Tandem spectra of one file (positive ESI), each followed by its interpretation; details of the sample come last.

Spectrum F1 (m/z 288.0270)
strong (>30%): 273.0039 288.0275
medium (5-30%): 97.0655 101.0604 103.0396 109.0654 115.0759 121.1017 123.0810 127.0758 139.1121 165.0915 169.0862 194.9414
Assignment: Fragments with one fitting formula: 123.0810 C8H11O+, 109.0654 C7H9O+, 103.0396 C4H7O3+, 101.0604 C5H9O2+, 97.0655 C6H9O+. Candidate ion formulas, none certain: C11H11ClNO6+ (score 0.16, explains 72%). tR 463 s.

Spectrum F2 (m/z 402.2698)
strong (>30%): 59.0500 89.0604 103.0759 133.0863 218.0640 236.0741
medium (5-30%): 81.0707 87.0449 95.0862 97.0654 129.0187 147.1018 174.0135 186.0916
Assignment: Ion formula probably C17H40NO9+. (p = 0.74). tR 464 s.
Peak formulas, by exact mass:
  186.0916 = C12H12NO+
  147.1018 = C7H15O3+
  133.0863 = C6H13O3+
  129.0187 = C5H5O4+
  103.0759 = C5H11O2+
  97.0654 = C6H9O+
  95.0862 = C7H11+
  89.0604 = C4H9O2+
  87.0449 = C4H7O2+
  81.0707 = C6H9+
  59.0500 = C3H7O+

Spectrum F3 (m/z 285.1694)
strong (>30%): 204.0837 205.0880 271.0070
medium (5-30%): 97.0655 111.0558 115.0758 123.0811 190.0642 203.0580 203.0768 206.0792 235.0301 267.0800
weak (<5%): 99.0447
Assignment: Fragments with one fitting formula: 123.0811 C8H11O+, 115.0758 C6H11O2+, 111.0558 C5H7N2O+, 97.0655 C6H9O+. tR 464 s.

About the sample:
Source given for the study: environmental samples
Study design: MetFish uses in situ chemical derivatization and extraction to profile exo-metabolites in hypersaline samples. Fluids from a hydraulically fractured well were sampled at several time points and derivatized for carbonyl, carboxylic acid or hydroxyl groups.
Material: fracking fluid
Method: amino acid targeted analysis
Dataset: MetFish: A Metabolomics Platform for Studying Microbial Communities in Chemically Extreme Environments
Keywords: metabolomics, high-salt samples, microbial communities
